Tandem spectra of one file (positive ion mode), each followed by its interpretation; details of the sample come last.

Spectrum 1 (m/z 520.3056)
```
64.894 4,
95.049 5 (C6H7O+),
255.816 5,
268.703 5,
352.713 5,
456.307 32 (C26H43NNaO4+ (loss of CH4OS)),
457.307 7,
520.305 100 (C27H47NNaO5S+ precursor)
```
Best ion formula, uncertain: C27H47NNaO5S+. Confidence 0.64. tR 4.4 min.

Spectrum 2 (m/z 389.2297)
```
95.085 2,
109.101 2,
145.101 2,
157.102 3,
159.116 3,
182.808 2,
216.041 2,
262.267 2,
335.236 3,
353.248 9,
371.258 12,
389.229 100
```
Best ion formula, uncertain: C21H34NaO5+. A better scan would help confirm this. tR 4.4 min.

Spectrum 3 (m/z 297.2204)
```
81.070 11 (C6H9+),
85.065 14 (C5H9O+),
95.086 11 (C7H11+),
107.086 9 (C8H11+),
109.101 9 (C8H13+),
159.117 10 (C12H15+),
161.133 13 (C12H17+),
173.096 12 (C12H13O+),
183.117 9 (C14H15+),
187.149 11,
197.133 9 (C15H17+),
232.928 10,
279.208 17,
297.220 100 (C21H29O+ precursor)
```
The ion is C21H29O+. Confidence 0.99. tR 4.4 min.
Chance of each structure: CC(=O)C1CCC2C3=CC=C4C=CCCC4(C)C3CCC12C as [M+H]+ (17%); 7-Dehydropregnenolone, CC(=O)C1CCC2C3=CC=C4CC(O)CCC4(C)C3CCC12C as [M+H-H2O]+ (17%); not listed (66%)

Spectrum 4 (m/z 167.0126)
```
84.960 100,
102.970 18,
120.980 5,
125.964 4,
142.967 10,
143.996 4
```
Reads as inorganic or metal-containing ion. Confidence 0.80. tR 4.4 min.

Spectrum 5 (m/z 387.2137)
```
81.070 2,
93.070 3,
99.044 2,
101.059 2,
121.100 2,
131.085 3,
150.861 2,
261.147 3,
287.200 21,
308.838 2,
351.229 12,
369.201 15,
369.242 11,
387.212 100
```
Best ion formula, uncertain: C21H32NaO5+. tR 4.4 min.

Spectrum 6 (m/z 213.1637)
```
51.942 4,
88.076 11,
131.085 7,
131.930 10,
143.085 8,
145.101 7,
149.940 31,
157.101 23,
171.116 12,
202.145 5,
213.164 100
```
The ion is C16H21+. tR 4.5 min.

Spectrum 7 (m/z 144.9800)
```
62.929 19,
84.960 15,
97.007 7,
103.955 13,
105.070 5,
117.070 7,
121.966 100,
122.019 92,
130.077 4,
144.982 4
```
Reads as inorganic or metal-containing ion. Confidence 0.80. tR 4.5 min.

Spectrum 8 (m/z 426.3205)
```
95.086 11 (C7H11+),
121.101 16 (C9H13+),
133.101 6 (C10H13+),
147.117 14 (C11H15+),
159.117 23 (C12H15+),
161.132 16 (C12H17+),
173.132 13 (C13H17+),
175.148 11 (C13H19+),
185.132 6 (C14H17+),
213.164 11 (C16H21+),
337.253 32 (C24H33O+ (loss of H11NO4)),
355.263 100 (C24H35O2+ (loss of H9NO3)),
356.266 7,
373.274 35 (C24H37O3+ (loss of 2 H2O + NH3))
```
Likely Muricholic acid, CC(CCC(=O)O)C1CCC2C3C(O)C(O)C4CC(O)CCC4(C)C3CCC12C (C24H40O5, [M+NH4]+). Confidence 0.72. tR 4.5 min.
Chance of each structure for C24H40O5 [M+NH4]+: Muricholic acid, CC(CCC(=O)O)C1CCC2C3C(O)C(O)C4CC(O)CCC4(C)C3CCC12C (72%); CC(CCC(=O)O)C1CCC2C3C(O)CC4CC(O)CCC4(C)C3C(O)CC12C (5%); not listed (23%)

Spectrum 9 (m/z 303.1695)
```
124.075 6 (C7H10NO+),
148.076 7 (C9H10NO+),
166.086 17 (C9H12NO2+),
180.102 7 (C10H14NO2+),
230.141 8,
243.149 100 (C15H19N2O+ (loss of C2H4O2)),
244.152 6,
285.160 5 (C17H21N2O2+ (loss of H2O)),
303.169 82 (C17H23N2O3+ precursor)
```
Tentatively CCC1=C(C)C(=O)NC1=Cc1[nH]c(C)c(CCC(=O)O)c1C or a related isomer (C17H22N2O3, [M+H]+). Confidence 0.52. tR 4.6 min.
Chance of each structure for C17H22N2O3 [M+H]+: CCC1=C(C)C(=O)NC1=Cc1[nH]c(C)c(CCC(=O)O)c1C (29%); CCC1=C(CC)C(=Cc2[nH]cc(CCC(=O)O)c2C)NC1=O (5%); CCC1=C(C)C(=O)NC1=Cc1cc(C)c(CCCC(=O)O)[nH]1 (4%); not listed (62%)

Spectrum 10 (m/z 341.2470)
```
95.086 8 (C7H11+),
107.085 9 (C8H11+),
119.085 10 (C9H11+),
133.101 9 (C10H13+),
145.101 7 (C11H13+),
159.117 10 (C12H15+),
171.117 12 (C13H15+),
185.132 7 (C14H17+),
213.127 8 (C15H17O+),
213.163 11 (C16H21+),
231.138 8 (C15H19O2+),
281.225 16,
323.236 9 (C23H31O+ (loss of H2O)),
341.247 100 (C23H33O2+ precursor)
```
Likely formula C23H36O4 ([M+H-2H2O]+, ion C23H33O2+). Confidence 0.85. tR 4.6 min.
Chance of each structure for C23H36O4 [M+H-2H2O]+: CC(CC(=O)O)C1CCC2C3C=CC4CC(O)CCC4(C)C3CC(O)C12C (8%); CC(CC(=O)O)C1C=CC2C3C(O)CC4CC(O)CCC4(C)C3CCC12C (in silico) (3%); not listed (89%)

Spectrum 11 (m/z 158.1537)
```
57.070 11 (C4H9+),
76.933 3,
102.091 41 (C5H12NO+ (loss of C4H8)),
103.095 2,
117.959 8,
131.085 3,
135.970 2,
144.093 2,
158.154 100 (C9H20NO+ precursor)
```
Likely formula C9H19NO ([M+H]+, ion C9H20NO+). A better scan would help confirm this. Confidence 0.92. tR 4.6 min.

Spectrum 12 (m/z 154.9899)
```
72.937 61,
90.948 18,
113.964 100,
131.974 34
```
Reads as inorganic or metal-containing ion. Confidence 0.80. tR 4.6 min.

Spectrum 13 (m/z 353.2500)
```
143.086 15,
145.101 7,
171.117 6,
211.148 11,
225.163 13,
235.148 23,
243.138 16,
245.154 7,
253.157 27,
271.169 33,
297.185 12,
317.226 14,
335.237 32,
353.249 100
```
Low-mass fragments fit 145.101 C11H13+, 143.086 C11H11+. tR 4.6 min.

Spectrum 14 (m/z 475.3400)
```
95.085 14 (C7H11+),
97.065 16 (C6H9O+),
119.085 14 (C9H11+),
133.100 9 (C10H13+),
159.117 9 (C12H15+),
173.131 9,
199.147 9 (C15H19+),
265.145 8,
475.341 100 (C29H47O5+ precursor)
```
Best ion formula, uncertain: C29H47O5+. Confidence 0.71. tR 4.7 min.
Chance of each structure for C29H46O5 [M+H]+: CC1CC(CCC(=O)O)OC2C1C1(C)CCC34CC35CCC(O)C(C)(C)C5CCC4C1(C)C2O (11%); CC(=O)OCC1CC(C)C2C(O1)C(O)C1(C)C3CCC4C(C)(C)C(O)CCC45CC35CCC21C (6%); CC(CCC(=O)C(C)(C)O)C1CCC2C3CC=C4CC(O)(CC(=O)O)CCC4(C)C3CCC12C (3%); not listed (80%)

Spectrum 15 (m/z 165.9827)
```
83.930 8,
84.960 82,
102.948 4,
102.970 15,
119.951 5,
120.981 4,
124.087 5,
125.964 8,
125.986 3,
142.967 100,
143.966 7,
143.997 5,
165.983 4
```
Reads as inorganic or metal-containing ion. Confidence 0.80. tR 4.7 min.

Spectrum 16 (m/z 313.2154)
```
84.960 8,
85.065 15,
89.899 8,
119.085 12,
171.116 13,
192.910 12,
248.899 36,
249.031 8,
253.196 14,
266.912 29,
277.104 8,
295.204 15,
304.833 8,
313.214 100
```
Likely formula C21H28O2 ([M+H]+, ion C21H29O2+). tR 4.7 min.

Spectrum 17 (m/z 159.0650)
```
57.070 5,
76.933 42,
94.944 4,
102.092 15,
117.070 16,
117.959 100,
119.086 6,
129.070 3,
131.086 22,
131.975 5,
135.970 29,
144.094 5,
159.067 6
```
Reads as inorganic or metal-containing ion. A better scan would help confirm this. Confidence 0.78. tR 4.8 min.

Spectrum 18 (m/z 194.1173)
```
57.070 7 (C4H9+),
58.066 19 (C3H8N+),
71.952 18,
93.070 6 (C7H9+),
107.086 9 (C8H11+ (loss of C3H5NO2)),
109.101 10 (C8H13+ (loss of C3H3NO2)),
111.080 6 (C7H11O+ (loss of C4H5NO)),
111.968 23,
112.967 6,
129.979 9,
135.044 66 (C8H7O2+ (loss of C3H9N)),
135.116 17 (C10H15+ (loss of CHNO2)),
149.132 7,
194.117 100 (C11H16NO2+ precursor)
```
Likely formula C11H16NO2 ([M]+, ion C11H16NO2+). Confidence 0.74. tR 4.8 min.
Chance of each structure for C11H16NO2 [M]+: (4-carboxyphenyl)methyl-trimethylazanium, C[N+](C)(C)Cc1ccc(C(=O)O)cc1 (48%); (3-carboxyphenyl)methyl-trimethylazanium, C[N+](C)(C)Cc1cccc(C(=O)O)c1 (3%); not listed (49%)

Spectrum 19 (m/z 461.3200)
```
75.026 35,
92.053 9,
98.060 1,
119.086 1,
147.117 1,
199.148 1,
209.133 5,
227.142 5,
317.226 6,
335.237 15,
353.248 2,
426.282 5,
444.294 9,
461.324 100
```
Neutral losses: NH3 to 444.294, H2O + NH3 to 426.282. tR 4.8 min.

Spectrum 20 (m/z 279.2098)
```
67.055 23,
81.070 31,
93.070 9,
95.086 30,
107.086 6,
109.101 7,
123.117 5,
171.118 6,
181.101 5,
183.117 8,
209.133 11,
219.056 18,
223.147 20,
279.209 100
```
Neutral losses: C4H8 to 223.147. Ranked ion formulas (unconfirmed): C21H27+, score 0.88. If C21H27+: peaks explained: 223.147 C17H19+, 209.133 C16H17+, 183.117 C14H15+, 181.101 C14H13+, 123.117 C9H15+, 109.101 C8H13+, 107.086 C8H11+, 95.086 C7H11+, 93.070 C7H9+, 81.070 C6H9+, 67.055 C5H7+. tR 4.8 min.

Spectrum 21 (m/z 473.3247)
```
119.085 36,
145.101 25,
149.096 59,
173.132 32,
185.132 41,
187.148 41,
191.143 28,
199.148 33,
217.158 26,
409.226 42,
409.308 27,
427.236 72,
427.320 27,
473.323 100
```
Neutral losses: CH2O2 to 427.320, CH2O2 + H2O to 409.308. Low-mass fragments fit 173.132 C13H17+, 149.096 C10H13O+, 145.101 C11H13+, 119.085 C9H11+. tR 4.9 min.

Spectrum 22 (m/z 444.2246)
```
81.070 9 (C6H9+),
95.085 10 (C7H11+),
119.085 9 (C9H11+),
121.101 8 (C9H13+),
130.065 8 (C9H8N+),
147.117 7 (C11H15+),
148.073 27 (C7H11NNaO+),
161.133 9 (C12H17+),
202.084 100 (C10H13NNaO2+),
204.061 6,
273.175 6,
315.168 38 (C16H24N2NaO3+),
327.166 19,
444.225 91 (C25H31N3NaO3+ precursor)
```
Best ion formula, uncertain: C25H31N3NaO3+. Confidence 0.89. tR 4.9 min.

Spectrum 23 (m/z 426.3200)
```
95.086 10 (C7H11+),
105.070 12 (C8H9+),
109.101 24 (C8H13+),
121.101 11 (C9H13+),
133.101 11 (C10H13+),
145.100 14 (C11H13+),
147.116 12 (C11H15+),
149.096 13 (C10H13O+),
159.117 36 (C12H15+),
161.133 15 (C12H17+),
173.132 24 (C13H17+),
175.148 11 (C13H19+),
355.263 100 (C24H35O2+ (loss of H9NO3)),
373.274 26 (C24H37O3+ (loss of 2 H2O + NH3))
```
Likely Muricholic acid, CC(CCC(=O)O)C1CCC2C3C(O)C(O)C4CC(O)CCC4(C)C3CCC12C (C24H40O5, [M+NH4]+). Confidence 0.70. tR 4.9 min.
Chance of each structure for C24H40O5 [M+NH4]+: Muricholic acid, CC(CCC(=O)O)C1CCC2C3C(O)C(O)C4CC(O)CCC4(C)C3CCC12C (70%); CC(CCC(=O)O)C1CCC2C3C(O)CC4CC(O)CCC4(C)C3C(O)CC12C (5%); not listed (25%)

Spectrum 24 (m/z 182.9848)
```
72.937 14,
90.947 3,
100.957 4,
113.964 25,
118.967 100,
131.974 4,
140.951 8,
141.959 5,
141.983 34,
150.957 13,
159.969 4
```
Reads as inorganic or metal-containing ion. Confidence 0.80. tR 4.9 min.

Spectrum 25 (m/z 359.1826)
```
81.070 5 (C6H9+),
95.086 5 (C7H11+),
104.035 5,
105.070 7 (C8H9+),
107.044 3,
109.101 4 (C8H13+),
121.102 5 (C9H13+),
133.101 5 (C10H13+),
148.121 3,
149.132 4 (C11H17+),
161.133 4 (C12H17+),
162.136 4,
341.174 14,
359.182 100 (C19H28NaO5+ precursor)
```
Best ion formula, uncertain: C19H28NaO5+. Confidence 0.76. tR 5.0 min.

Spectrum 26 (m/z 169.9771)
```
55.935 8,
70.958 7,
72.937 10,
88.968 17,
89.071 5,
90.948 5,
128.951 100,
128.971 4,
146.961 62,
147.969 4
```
Reads as inorganic or metal-containing ion. Confidence 0.80. tR 5.0 min.

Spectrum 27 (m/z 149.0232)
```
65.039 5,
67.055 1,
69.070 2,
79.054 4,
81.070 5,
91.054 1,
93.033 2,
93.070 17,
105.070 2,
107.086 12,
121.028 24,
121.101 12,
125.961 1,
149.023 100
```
The ion is C8H5O3+. tR 5.0 min.

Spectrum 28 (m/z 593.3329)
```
124.076 3,
136.112 15 (C9H14N+),
168.065 5 (C8H10NO3+),
180.102 100 (C10H14NO2+),
259.180 18 (C16H23N2O+),
299.174 11 (C18H23N2O2+),
303.170 17 (C17H23N2O3+),
347.160 11 (C18H23N2O5+)
```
[M+H]+ of C33H44N4O6; best candidate, uncertain: Urobilinogen, CCC1=C(C)C(Cc2[nH]c(Cc3[nH]c(CC4NC(=O)C(C)=C4CC)c(C)c3CCC(=O)O)c(CCC(=O)O)c2C)NC1=O. Confidence 0.61. tR 5.0 min.
Chance of each structure for C33H44N4O6 [M+H]+: Urobilinogen, CCC1=C(C)C(Cc2[nH]c(Cc3[nH]c(CC4NC(=O)C(C)=C4CC)c(C)c3CCC(=O)O)c(CCC(=O)O)c2C)NC1=O (61%); CCC1=C(C)C(Cc2[nH]c(Cc3[nH]c(CC4NC(=O)C(CC)=C4C)c(C)c3CCC(=O)O)c(CCC(=O)O)c2C)NC1=O (8%); not listed (31%)

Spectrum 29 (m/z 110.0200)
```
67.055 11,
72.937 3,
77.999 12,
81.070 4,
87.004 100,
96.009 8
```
Likely magnesium adduct ion: MgC2H4N3O+. A better scan would help confirm this. Confidence 0.90. tR 5.0 min.

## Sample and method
Source: Rattus
Mass spectrometer: Q Exactive
Preparation in this study: Cecum samples analysed by C18 reversed-phase UHPLC on a Thermo Q Exactive, positive polarity LC-MS/MS, 5 uL injection.
Run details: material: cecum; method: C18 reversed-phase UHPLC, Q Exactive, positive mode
Project: SEED - Rat Cecum
Keywords: SEED, CMI, rat, cecum
MassIVE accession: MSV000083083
